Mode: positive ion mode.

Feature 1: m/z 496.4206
57.070=24 "C4H9+"
71.086=27 "C5H11+"
73.065=5 "C4H9O+"
85.101=19 "C6H13+"
89.060=100
97.101=5 "C7H13+"
133.086=48
177.112=12
283.175=9 "C12H27O7+"
479.394=9 "C26H55O7+ (NH3 lost)"
Assignment: [M+NH4]+ of C26H54O7; a weak lead is 3,6,9,12,15,18-Hexaoxadotriacontan-1-ol, CCCCCCCCCCCCCCOCCOCCOCCOCCOCCOCCO or something close to it. Likely class: Organooxygen compounds. Observed at 7.6 min.
Structure candidates for C26H54O7 [M+NH4]+, most likely first: 3,6,9,12,15,18-Hexaoxadotriacontan-1-ol, CCCCCCCCCCCCCCOCCOCCOCCOCCOCCOCCO (58%); none of these (42%)

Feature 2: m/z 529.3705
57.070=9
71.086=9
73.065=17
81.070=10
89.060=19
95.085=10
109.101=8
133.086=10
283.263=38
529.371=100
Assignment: Low-mass fragments fit 109.101 C8H13+, 95.085 C7H11+, 89.060 C4H9O2+, 81.070 C6H9+, 73.065 C4H9O+, 71.086 C5H11+, 57.070 C4H9+. Ranked ion formulas (unconfirmed): C29H53O8+ 0.12. Observed at 7.6 min.

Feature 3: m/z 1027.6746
67.055=13 "C5H7+"
79.054=23 "C6H7+"
81.070=27 "C6H9+"
87.044=52 "C4H7O2+"
89.060=100 "C4H9O2+"
91.054=34 "C7H7+"
107.085=14 "C8H11+"
119.085=12 "C9H11+"
133.086=48
133.102=14
Assignment: Likely formula C50H100O19 ([M+Na]+, ion C50H100NaO19+). Another ion of the same compound would help confirm this. Observed at 7.7 min.

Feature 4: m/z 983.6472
67.055=28 "C5H7+"
73.029=23 "C3H5O2+"
79.054=15 "C6H7+"
87.044=52 "C4H7O2+"
89.060=100 "C4H9O2+"
91.054=26 "C7H7+"
93.070=31 "C7H9+"
95.085=27 "C7H11+"
133.086=56
983.648=31 "precursor"
Assignment: Tentative composition C48H96NaO18+. Another ion of the same compound would help confirm this. Observed at 7.7 min.

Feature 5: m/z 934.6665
87.044=5 "C4H7O2+"
89.060=28 "C4H9O2+"
133.086=15
283.262=100 "C18H35O2+"
284.266=7
Assignment: [M+NH4]+ of C46H92O17; probably CCCCCCCCCCCCCCCC(=O)OCCOCCOCCOCCOCCOCCOCCOCCOCCOCCOCCOCCOCCOCCOCCO or a near isomer. Likely class: Fatty Acyls. Observed at 7.7 min.
Structure candidates for C46H92O17 [M+NH4]+, most likely first: CCCCCCCCCCCCCCCC(=O)OCCOCCOCCOCCOCCOCCOCCOCCOCCOCCOCCOCCOCCOCCOCCO (71%); none of these (29%)

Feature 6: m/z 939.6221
57.070=10 "C4H9+"
85.101=12 "C6H13+"
87.044=33 "C4H7O2+"
89.060=98 "C4H9O2+"
119.085=11 "C9H11+"
133.086=46
283.262=13 "C18H35O2+"
284.266=34
285.268=13
939.622=100 "precursor"
Assignment: [M+Na]+ of C46H92O17; a weak lead is CCCCCCCCCCCCCCCC(=O)OCCOCCOCCOCCOCCOCCOCCOCCOCCOCCOCCOCCOCCOCCOCCO or something close to it. Likely class: Fatty Acyls. Another ion of the same compound would help confirm this. Observed at 7.7 min.

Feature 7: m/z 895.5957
81.070=8 "C6H9+"
87.044=9 "C4H7O2+"
89.060=27 "C4H9O2+"
95.086=7 "C7H11+"
119.085=4 "C9H11+"
133.086=12
283.263=10 "C18H35O2+"
284.266=11
285.270=8
895.597=100 "precursor"
Assignment: [M+Na]+ of C44H88O16; a weak lead is CCCCCCCCCCCCCCCC(=O)OCCOCCOCCOCCOCCOCCOCCOCCOCCOCCOCCOCCOCCOCCO or something close to it. Another ion of the same compound would help confirm this. Observed at 7.8 min.

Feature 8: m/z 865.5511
57.070=20 "C4H9+"
67.055=18 "C5H7+"
71.086=21 "C5H11+"
81.070=23 "C6H9+"
87.044=54 "C4H7O2+"
89.060=100 "C4H9O2+"
93.070=20 "C7H9+"
95.085=20 "C7H11+"
133.086=44
865.545=70 "precursor"
Assignment: Likely formula C42H82O16 ([M+Na]+, ion C42H82NaO16+). Likely class: Carboxylic acids and derivatives. Another ion of the same compound would help confirm this. Observed at 7.8 min.

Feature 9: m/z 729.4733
87.044=6 "C4H7O2+"
89.060=11 "C4H9O2+"
103.039=24 "C4H7O3+"
133.086=5
283.263=100 "C18H35O2+"
284.266=29
729.476=5 "precursor"
Assignment: Tentative composition C37H70NaO12+. Another ion of the same compound would help confirm this. Observed at 7.8 min.

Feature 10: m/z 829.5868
87.044=6 "C4H7O2+"
89.060=26 "C4H9O2+"
133.086=15
283.263=100 "C18H35O2+"
284.266=9
Assignment: [M+H]+ of C42H84O15; a weak lead is CCCCCCCCCCCCCCCC(=O)OCCOCCOCCOCCOCCOCCOCCOCCOCCOCCOCCOCCOCCO or something close to it. Observed at 7.8 min.
Structure candidates for C42H84O15 [M+H]+, most likely first: CCCCCCCCCCCCCCCC(=O)OCCOCCOCCOCCOCCOCCOCCOCCOCCOCCOCCOCCOCCO (66%); none of these (34%)

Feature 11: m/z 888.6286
57.070=5 "C4H9+"
81.070=6 "C6H9+"
87.044=8 "C4H7O2+"
89.060=19 "C4H9O2+"
133.086=9
143.107=22 "C8H15O2+"
171.138=100 "C10H19O2+"
172.141=7
199.169=91 "C12H23O2+"
227.200=22 "C14H27O2+"
Assignment: Likely formula C44H86O16 ([M+NH4]+, ion C44H90NO16+). Observed at 7.8 min.

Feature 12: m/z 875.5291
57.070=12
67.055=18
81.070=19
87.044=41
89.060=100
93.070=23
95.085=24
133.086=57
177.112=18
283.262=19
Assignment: Low-mass fragments fit 95.085 C7H11+, 93.070 C7H9+, 89.060 C4H9O2+, 87.044 C4H7O2+, 81.070 C6H9+, 67.055 C5H7+, 57.070 C4H9+. Observed at 7.8 min.

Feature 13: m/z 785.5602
87.044=5 "C4H7O2+"
89.060=24 "C4H9O2+"
133.086=14
283.263=100 "C18H35O2+"
284.266=11
Assignment: [M+H]+ of C40H80O14; probably CCCCCCCCCCCCCCCC(=O)OCCOCCOCCOCCOCCOCCOCCOCCOCCOCCOCCOCCO or a near isomer. Observed at 7.8 min.
Structure candidates for C40H80O14 [M+H]+, most likely first: CCCCCCCCCCCCCCCC(=O)OCCOCCOCCOCCOCCOCCOCCOCCOCCOCCOCCOCCO (72%); none of these (28%)

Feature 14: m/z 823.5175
71.086=10 "C5H11+"
73.028=10 "C3H5O2+"
81.070=11 "C6H9+"
87.044=25 "C4H7O2+"
89.060=100 "C4H9O2+"
95.086=9 "C7H11+"
133.086=40
145.102=8 "C11H13+"
239.176=10 "C13H28KO+"
309.277=8
Assignment: [M+K]+ of C40H80O14; a weak lead is CCCCCCCCCCCCCCCC(=O)OCCOCCOCCOCCOCCOCCOCCOCCOCCOCCOCCOCCO or something close to it. Another ion of the same compound would help confirm this. Observed at 7.8 min.

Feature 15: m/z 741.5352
89.060=17 "C4H9O2+"
133.086=10
283.263=100 "C18H35O2+"
284.266=11
Assignment: [M+H]+ of C38H76O13; probably CCCCCCCCCCCCCCCC(=O)OCCOCCOCCOCCOCCOCCOCCOCCOCCOCCOCCO or a near isomer. Observed at 7.8 min.
Structure candidates for C38H76O13 [M+H]+, most likely first: CCCCCCCCCCCCCCCC(=O)OCCOCCOCCOCCOCCOCCOCCOCCOCCOCCOCCO (74%); none of these (26%)

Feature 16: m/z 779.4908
71.086=29 "C5H11+"
81.070=20 "C6H9+"
87.044=43 "C4H7O2+"
89.060=77 "C4H9O2+"
126.022=28
133.086=48
161.132=20 "C12H17+"
201.163=30 "C15H21+"
464.283=65
779.493=100 "precursor"
Assignment: [M+K]+ of C38H76O13; a weak lead is CCCCCCCCCCCCCCCC(=O)OCCOCCOCCOCCOCCOCCOCCOCCOCCOCCOCCO or something close to it. Another ion of the same compound would help confirm this. Observed at 7.8 min.

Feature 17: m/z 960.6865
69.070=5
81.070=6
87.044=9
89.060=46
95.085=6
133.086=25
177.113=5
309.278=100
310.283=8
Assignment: Low-mass fragments fit 95.085 C7H11+, 89.060 C4H9O2+, 87.044 C4H7O2+, 81.070 C6H9+. Observed at 7.9 min.

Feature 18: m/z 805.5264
81.070=29 "C6H9+"
87.044=27 "C4H7O2+"
89.060=70 "C4H9O2+"
93.070=24 "C7H9+"
95.086=25 "C7H11+"
107.086=16 "C8H11+"
121.101=20 "C9H13+"
133.086=32
161.133=16 "C12H17+"
805.530=100 "precursor"
Assignment: Tentative composition C40H78NaO14+. Another ion of the same compound would help confirm this. Observed at 7.9 min.

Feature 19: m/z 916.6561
67.055=5 "C5H7+"
69.070=4 "C5H9+"
81.070=5 "C6H9+"
87.044=8 "C4H7O2+"
89.060=46 "C4H9O2+"
95.085=7 "C7H11+"
133.086=27
177.112=6 "C8H17O4+"
309.278=100 "C20H37O2+"
310.282=9
Assignment: [M+NH4]+ of C46H90O16; probably CCCCCCCCC=CCCCCCCCC(=O)OCCOCCOCCOCCOCCOCCOCCOCCOCCOCCOCCOCCOCCOCCO or a near isomer. Observed at 7.9 min.
Structure candidates for C46H90O16 [M+NH4]+, most likely first: CCCCCCCCC=CCCCCCCCC(=O)OCCOCCOCCOCCOCCOCCOCCOCCOCCOCCOCCOCCOCCOCCO (73%); none of these (27%)

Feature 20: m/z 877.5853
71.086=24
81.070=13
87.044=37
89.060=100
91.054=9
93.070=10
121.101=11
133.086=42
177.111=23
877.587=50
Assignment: Low-mass fragments fit 121.101 C9H13+, 93.070 C7H9+, 91.054 C7H7+, 89.060 C4H9O2+, 87.044 C4H7O2+, 81.070 C6H9+, 71.086 C5H11+. Observed at 7.9 min.

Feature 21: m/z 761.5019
71.086=7 "C5H11+"
87.044=11 "C4H7O2+"
89.060=23 "C4H9O2+"
95.086=5 "C7H11+"
133.086=12
184.073=6 "C9H12O4+•"
200.172=3
589.348=3
617.387=3 "C30H58NaO11+"
761.502=100 "precursor"
Assignment: Likely formula C38H74O13 ([M+Na]+, ion C38H74NaO13+). Another ion of the same compound would help confirm this. Observed at 7.9 min.

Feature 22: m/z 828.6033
87.044=4 "C4H7O2+"
89.060=31 "C4H9O2+"
133.086=18
177.112=4 "C8H17O4+"
309.278=100 "C20H37O2+"
310.281=9
Assignment: [M+NH4]+ of C42H82O14; a weak lead is CCCCCCCCC=CCCCCCCCC(=O)OCCOCCOCCOCCOCCOCCOCCOCCOCCOCCOCCOCCO or something close to it. Observed at 7.9 min.
Structure candidates for C42H82O14 [M+NH4]+, most likely first: CCCCCCCCC=CCCCCCCCC(=O)OCCOCCOCCOCCOCCOCCOCCOCCOCCOCCOCCOCCO (69%); none of these (31%)

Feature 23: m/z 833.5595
67.055=5 "C5H7+"
71.086=14 "C5H11+"
73.029=5 "C3H5O2+"
87.044=15 "C4H7O2+"
89.060=52 "C4H9O2+"
91.054=5 "C7H7+"
93.070=5 "C7H9+"
95.085=9 "C7H11+"
133.086=24
833.558=100 "precursor"
Assignment: Tentative composition C42H82NaO14+. Another ion of the same compound would help confirm this. Observed at 7.9 min.

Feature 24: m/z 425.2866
60.081=7
85.028=54 "C4H5O2+"
425.287=100 "precursor"
Assignment: Likely formula C22H42O6 ([M+Na]+, ion C22H42NaO6+). Another ion of the same compound would help confirm this. Observed at 7.9 min.

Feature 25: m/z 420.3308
87.044=4 "C4H7O2+"
283.263=100 "C18H35O2+"
284.266=12
334.310=7
Assignment: Likely formula C22H42O6 ([M+NH4]+, ion C22H46NO6+). Observed at 7.9 min.
Structure candidates for C22H42O6 [M+NH4]+, most likely first: 2-[2-(2-hexadecanoyloxyethoxy)ethoxy]acetic acid, CCCCCCCCCCCCCCCC(=O)OCCOCCOCC(=O)O (37%); Span 40, CCCCCCCCCCCCCCCC(=O)OCC(O)C1OCC(O)C1O (8%); none of these (55%)

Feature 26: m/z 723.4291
67.055=11 "C5H7+"
69.070=10 "C5H9+"
81.070=12 "C6H9+"
87.044=8 "C4H7O2+"
89.060=38 "C4H9O2+"
95.086=15 "C7H11+"
133.086=20
309.278=100 "C20H37O2+"
310.280=8
723.430=11 "precursor"
Assignment: Tentative composition C39H63O12+. A better scan would help confirm this. Observed at 8.0 min.

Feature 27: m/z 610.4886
57.070=10 "C4H9+"
71.086=10 "C5H11+"
87.044=18 "C4H7O2+"
89.060=36
95.085=8 "C7H11+"
133.086=18
283.263=100 "C18H35O2+"
284.266=20
311.293=11 "C20H39O2+"
543.385=16
Assignment: Likely formula C32H64O9 ([M+NH4]+, ion C32H68NO9+). Observed at 8.0 min.
Structure candidates for C32H64O9 [M+NH4]+, most likely first: CCCCCCCCCCCCCCCC(=O)OCCOCCOCCOCCOCCOCCOCCOCC (49%); CCCCCCCCCCCCCCCCCC(=O)OCCOCCOCCOCCOCCOCCOCCO (8%); none of these (43%)

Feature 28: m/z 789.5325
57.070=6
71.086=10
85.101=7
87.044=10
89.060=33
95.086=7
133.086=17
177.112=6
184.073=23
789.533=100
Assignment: Low-mass fragments fit 95.086 C7H11+, 89.060 C4H9O2+, 87.044 C4H7O2+, 85.101 C6H13+, 71.086 C5H11+, 57.070 C4H9+. Observed at 8.0 min.

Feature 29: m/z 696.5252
69.070=4 "C5H9+"
89.060=21 "C4H9O2+"
133.086=11
309.278=100 "C20H37O2+"
310.281=9
Assignment: [M+NH4]+ of C36H70O11; a weak lead is CCCCCCCCC=CCCCCCCCC(=O)OCCOCCOCCOCCOCCOCCOCCOCCOCCO or something close to it. Likely class: Fatty Acyls. Observed at 8.0 min.
Structure candidates for C36H70O11 [M+NH4]+, most likely first: CCCCCCCCC=CCCCCCCCC(=O)OCCOCCOCCOCCOCCOCCOCCOCCOCCO (65%); none of these (35%)

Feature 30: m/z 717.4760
67.054=5 "C5H7+"
71.086=4 "C5H11+"
81.070=5 "C6H9+"
87.044=4 "C4H7O2+"
89.060=12 "C4H9O2+"
95.085=4 "C7H11+"
109.101=4 "C8H13+"
121.101=4 "C9H13+"
133.086=6
717.475=100 "precursor"
Assignment: [M+Na]+ of C36H70O12; best candidate, uncertain: CCCCCCCCCC(=O)OCCOCCOCCOCCOCCOCCOCCOCCOCCOC(=O)CCCCCCC. Another ion of the same compound would help confirm this. Observed at 8.0 min.

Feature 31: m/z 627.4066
57.070=9 "C4H9+"
59.050=12 "C3H7O+"
87.044=12 "C4H7O2+"
89.060=38 "C4H9O2+"
133.086=21
177.112=8 "C8H17O4+"
283.263=100 "C18H35O2+"
284.266=35
319.137=13 "C12H24NaO8+"
627.408=86 "precursor"
Assignment: Tentative composition C32H60NaO10+. Observed at 8.0 min.
Structure candidates for C32H60O10 [M+Na]+, most likely first: Tween 80, CCCCCCCCC=CCCCCCCCC(=O)OCCOCC(OCCO)C1OCC(OCCO)C1OCCO (14%); CCCCCCCCC=CCCCCCCCC(=O)OCCOCCOCCOCCOCCOCCOCC(=O)O (in silico) (3%); none of these (83%)

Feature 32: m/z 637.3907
81.070=42 "C6H9+"
89.060=74 "C4H9O2+"
95.085=42 "C7H11+"
133.086=34
309.278=48 "C20H37O2+"
310.282=57
457.329=37 "C27H46NaO4+"
517.350=45
577.371=36 "C31H54NaO8+ (C2H4O2 lost)"
637.392=100 "precursor"
Assignment: Tentative composition C33H58NaO10+. The call may need more than this one scan. Observed at 8.0 min.

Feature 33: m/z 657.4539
57.034=1 "C3H5O+"
59.050=11 "C3H7O+"
89.060=2
117.091=3 "C6H13O2+"
133.086=1
175.133=2 "C9H19O3+"
375.197=3
657.455=100 "precursor"
Assignment: Likely formula C34H66O10 ([M+Na]+, ion C34H66NaO10+). Likely class: Fatty Acyls. Another ion of the same compound would help confirm this. Observed at 8.0 min.

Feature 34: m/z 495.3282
57.070=4 "C4H9+"
71.086=3 "C5H11+"
85.101=2 "C6H13+"
89.060=10
109.076=4
133.086=6
195.113=14
283.263=29 "C18H35O2+"
284.266=8
495.328=100 "precursor"
Assignment: Tentative composition C26H48NaO7+. Observed at 8.0 min.

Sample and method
Organism or sample type: Homo sapiens
MS platform: Q Exactive
Study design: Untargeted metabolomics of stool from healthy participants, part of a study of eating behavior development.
Extract: ethanol-water (9:1)
Material: stool
Method: C18 RP-UHPLC, Q Exactive, positive mode
Clinical group: healthy
Dataset: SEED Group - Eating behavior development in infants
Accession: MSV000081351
